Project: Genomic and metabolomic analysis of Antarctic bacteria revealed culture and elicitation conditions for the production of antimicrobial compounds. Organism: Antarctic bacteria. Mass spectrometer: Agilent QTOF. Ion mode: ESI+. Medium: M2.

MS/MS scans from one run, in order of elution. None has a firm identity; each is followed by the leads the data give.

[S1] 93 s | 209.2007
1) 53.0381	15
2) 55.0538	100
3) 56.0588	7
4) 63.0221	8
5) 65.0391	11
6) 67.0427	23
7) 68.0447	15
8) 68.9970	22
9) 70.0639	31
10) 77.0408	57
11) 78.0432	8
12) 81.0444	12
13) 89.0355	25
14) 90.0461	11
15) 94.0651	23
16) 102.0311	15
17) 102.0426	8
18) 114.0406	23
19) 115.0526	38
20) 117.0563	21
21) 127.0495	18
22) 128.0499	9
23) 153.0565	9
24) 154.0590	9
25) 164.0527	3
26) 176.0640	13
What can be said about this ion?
Ion C13H25N2+, likely [M+H]+ of C13H24N2; structure open. Some main peaks are unassigned, so the spectrum may be mixed.

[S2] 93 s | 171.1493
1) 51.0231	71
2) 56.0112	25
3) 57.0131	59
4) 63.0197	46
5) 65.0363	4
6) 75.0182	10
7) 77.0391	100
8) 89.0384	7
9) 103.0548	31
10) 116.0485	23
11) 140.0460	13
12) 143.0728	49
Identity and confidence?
Ion formula C9H19N2O+; adduct and structure open. This scan alone may not settle the call. Some main peaks are unassigned, so the spectrum may be mixed.

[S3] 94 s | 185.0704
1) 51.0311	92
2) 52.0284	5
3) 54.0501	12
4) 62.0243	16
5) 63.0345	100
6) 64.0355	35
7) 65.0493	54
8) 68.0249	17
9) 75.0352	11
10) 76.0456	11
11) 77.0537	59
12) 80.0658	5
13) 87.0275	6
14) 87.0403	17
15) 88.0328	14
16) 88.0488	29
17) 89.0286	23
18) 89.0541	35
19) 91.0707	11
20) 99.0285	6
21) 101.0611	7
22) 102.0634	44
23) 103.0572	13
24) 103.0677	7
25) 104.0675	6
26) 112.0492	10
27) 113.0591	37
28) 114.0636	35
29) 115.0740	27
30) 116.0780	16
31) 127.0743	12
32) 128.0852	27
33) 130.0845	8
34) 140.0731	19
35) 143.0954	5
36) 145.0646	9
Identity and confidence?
Ion formula C11H9N2O+; adduct and structure open. This scan alone may not settle the call. Some main peaks are unassigned, so the spectrum may be mixed.

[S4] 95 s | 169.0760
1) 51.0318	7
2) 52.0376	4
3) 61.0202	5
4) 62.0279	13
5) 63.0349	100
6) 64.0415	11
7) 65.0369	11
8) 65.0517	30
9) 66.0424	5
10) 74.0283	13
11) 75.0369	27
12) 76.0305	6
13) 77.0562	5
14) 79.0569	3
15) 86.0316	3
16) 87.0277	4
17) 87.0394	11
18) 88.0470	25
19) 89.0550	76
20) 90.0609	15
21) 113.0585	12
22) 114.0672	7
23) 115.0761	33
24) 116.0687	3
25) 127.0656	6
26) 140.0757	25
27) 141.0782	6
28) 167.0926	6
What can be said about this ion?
Ion formula C11H9N2+; adduct and structure open. This scan alone may not settle the call. Some main peaks are unassigned, so the spectrum may be mixed.

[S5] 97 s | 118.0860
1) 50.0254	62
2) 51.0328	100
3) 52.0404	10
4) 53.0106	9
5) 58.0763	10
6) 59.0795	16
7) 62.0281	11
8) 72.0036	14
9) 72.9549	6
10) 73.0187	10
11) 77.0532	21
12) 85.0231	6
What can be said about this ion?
Ion formula C5H12NO2+; adduct and structure open. This scan alone may not settle the call. Some main peaks are unassigned, so the spectrum may be mixed.

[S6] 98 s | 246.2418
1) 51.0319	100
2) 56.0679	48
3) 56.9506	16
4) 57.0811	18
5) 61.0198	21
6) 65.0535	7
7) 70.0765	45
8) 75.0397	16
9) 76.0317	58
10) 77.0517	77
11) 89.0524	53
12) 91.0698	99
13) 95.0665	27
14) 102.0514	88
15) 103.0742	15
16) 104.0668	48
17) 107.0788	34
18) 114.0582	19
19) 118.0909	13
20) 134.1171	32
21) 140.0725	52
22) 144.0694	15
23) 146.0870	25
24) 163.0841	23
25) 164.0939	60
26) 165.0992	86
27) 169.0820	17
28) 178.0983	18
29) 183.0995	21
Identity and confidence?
Ion formula C14H32NO2+; adduct and structure open. This scan alone may not settle the call. Some main peaks are unassigned, so the spectrum may be mixed.

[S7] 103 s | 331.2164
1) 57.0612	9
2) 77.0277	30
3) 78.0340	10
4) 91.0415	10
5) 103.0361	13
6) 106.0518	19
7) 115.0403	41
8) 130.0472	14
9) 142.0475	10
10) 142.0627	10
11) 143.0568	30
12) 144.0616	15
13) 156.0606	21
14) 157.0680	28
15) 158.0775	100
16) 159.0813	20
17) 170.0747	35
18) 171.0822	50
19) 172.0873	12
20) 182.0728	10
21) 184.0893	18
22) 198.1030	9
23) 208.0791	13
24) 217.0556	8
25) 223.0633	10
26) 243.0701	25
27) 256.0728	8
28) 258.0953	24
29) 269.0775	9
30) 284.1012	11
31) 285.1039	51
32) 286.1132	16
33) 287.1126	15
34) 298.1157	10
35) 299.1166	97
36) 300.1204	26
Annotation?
Ion formula probably C23H27N2+. This scan alone may not settle the call. Some main peaks are unassigned, so the spectrum may be mixed.

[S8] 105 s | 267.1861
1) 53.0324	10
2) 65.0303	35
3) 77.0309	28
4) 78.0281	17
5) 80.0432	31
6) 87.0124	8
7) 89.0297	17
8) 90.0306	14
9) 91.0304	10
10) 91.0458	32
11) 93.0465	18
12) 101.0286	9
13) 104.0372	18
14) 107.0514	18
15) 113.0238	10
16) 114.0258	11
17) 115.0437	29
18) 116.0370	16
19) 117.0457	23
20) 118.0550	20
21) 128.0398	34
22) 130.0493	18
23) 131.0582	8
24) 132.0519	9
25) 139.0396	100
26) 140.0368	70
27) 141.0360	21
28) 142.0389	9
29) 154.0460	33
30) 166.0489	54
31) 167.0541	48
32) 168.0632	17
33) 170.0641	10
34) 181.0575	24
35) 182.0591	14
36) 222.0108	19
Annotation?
Ion formula probably C18H23N2+. This scan alone may not settle the call. Some main peaks are unassigned, so the spectrum may be mixed.

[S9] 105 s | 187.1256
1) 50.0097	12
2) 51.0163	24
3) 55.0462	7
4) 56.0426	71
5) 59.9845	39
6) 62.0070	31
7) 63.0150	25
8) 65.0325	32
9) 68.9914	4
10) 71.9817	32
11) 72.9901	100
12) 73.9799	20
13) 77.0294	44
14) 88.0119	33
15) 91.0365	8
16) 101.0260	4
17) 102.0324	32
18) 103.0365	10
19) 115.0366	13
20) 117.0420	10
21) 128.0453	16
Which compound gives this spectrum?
Ion formula probably C9H19N2S+. This scan alone may not settle the call. Some main peaks are unassigned, so the spectrum may be mixed.

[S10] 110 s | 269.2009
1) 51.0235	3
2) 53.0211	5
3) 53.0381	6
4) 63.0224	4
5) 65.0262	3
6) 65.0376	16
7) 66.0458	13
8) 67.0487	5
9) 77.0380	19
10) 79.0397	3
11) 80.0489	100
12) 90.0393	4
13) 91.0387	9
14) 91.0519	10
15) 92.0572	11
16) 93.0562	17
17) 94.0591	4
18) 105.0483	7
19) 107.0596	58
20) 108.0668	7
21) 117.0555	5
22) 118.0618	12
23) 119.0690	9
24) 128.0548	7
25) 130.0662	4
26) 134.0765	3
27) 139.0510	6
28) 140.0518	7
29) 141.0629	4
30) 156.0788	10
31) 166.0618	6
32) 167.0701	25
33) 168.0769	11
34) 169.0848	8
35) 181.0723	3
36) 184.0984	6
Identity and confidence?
[M+H]+ of C18H24N2, probably 6PPD, CC(C)CC(C)Nc1ccc(Nc2ccccc2)cc1. Class: Organonitrogen compounds.
Peak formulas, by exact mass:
- 156.0788 C11H10N+
- 130.0662 C9H8N+
- 107.0596 C6H7N2+
- 80.0489 C5H6N+
- 77.0380 C6H5+ phenyl
- 65.0376 C5H5+
- 63.0224 C5H3+
- 53.0381 C4H5+
Candidates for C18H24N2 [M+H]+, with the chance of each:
- 6PPD, CC(C)CC(C)Nc1ccc(Nc2ccccc2)cc1, p=0.86
- 4-N-hexan-2-yl-1-N-phenylbenzene-1,4-diamine, CCCCC(C)Nc1ccc(Nc2ccccc2)cc1, p=0.04
- none of these, p=0.10

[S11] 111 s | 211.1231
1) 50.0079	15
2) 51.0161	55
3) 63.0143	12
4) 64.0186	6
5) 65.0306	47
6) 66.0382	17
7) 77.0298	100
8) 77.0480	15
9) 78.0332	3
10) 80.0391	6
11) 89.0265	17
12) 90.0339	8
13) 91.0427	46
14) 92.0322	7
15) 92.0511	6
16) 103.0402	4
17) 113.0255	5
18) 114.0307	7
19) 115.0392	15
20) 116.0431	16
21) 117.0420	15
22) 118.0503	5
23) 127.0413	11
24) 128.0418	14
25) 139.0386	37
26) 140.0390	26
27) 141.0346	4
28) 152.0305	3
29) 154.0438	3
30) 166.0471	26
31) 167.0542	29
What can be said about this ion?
Ion formula probably C14H15N2+. This scan alone may not settle the call. Some main peaks are unassigned, so the spectrum may be mixed.

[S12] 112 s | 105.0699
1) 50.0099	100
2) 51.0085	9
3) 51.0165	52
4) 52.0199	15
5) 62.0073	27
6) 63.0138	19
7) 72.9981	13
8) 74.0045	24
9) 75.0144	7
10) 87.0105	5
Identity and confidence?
Ion formula C8H9+; adduct and structure open. Some main peaks are unassigned, so the spectrum may be mixed.

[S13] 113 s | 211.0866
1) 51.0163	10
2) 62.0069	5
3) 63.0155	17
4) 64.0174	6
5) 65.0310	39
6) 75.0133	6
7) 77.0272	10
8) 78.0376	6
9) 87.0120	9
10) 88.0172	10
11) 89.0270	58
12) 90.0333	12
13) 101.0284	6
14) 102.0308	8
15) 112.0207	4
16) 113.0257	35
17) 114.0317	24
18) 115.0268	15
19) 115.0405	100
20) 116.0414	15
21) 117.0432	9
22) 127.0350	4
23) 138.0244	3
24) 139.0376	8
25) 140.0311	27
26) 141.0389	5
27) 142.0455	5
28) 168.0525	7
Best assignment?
Ion C13H11N2O+, likely [M+H]+ of C13H10N2O; structure open. This scan alone may not settle the call.

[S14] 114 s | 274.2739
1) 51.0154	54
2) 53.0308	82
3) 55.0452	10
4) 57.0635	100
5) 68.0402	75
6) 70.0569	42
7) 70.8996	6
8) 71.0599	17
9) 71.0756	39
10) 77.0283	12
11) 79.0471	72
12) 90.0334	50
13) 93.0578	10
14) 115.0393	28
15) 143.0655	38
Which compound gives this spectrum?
Ion formula probably C16H36NO2+. This scan alone may not settle the call. Some main peaks are unassigned, so the spectrum may be mixed.

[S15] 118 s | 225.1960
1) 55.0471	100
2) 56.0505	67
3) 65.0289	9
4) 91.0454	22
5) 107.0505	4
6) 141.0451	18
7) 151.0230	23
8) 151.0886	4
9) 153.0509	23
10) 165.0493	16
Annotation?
Ion formula probably C13H25N2O+. This scan alone may not settle the call. Some main peaks are unassigned, so the spectrum may be mixed.

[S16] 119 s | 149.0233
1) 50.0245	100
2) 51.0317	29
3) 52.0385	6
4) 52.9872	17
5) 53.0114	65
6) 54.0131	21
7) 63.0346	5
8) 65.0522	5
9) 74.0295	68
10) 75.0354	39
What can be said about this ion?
Ion formula probably C8H5O3+. Some main peaks are unassigned, so the spectrum may be mixed.
